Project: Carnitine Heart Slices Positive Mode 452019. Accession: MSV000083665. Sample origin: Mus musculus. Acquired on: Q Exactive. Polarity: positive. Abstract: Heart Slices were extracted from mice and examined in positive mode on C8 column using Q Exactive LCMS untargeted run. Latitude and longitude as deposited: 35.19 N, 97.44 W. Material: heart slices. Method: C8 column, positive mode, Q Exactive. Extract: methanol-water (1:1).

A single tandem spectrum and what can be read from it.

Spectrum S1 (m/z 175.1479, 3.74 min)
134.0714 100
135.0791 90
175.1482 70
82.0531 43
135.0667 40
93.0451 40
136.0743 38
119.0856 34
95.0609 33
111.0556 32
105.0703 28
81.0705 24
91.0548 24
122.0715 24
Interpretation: Ion formula probably C13H19+. May be an in-source fragment. Much of the strong signal is not assigned to this ion.
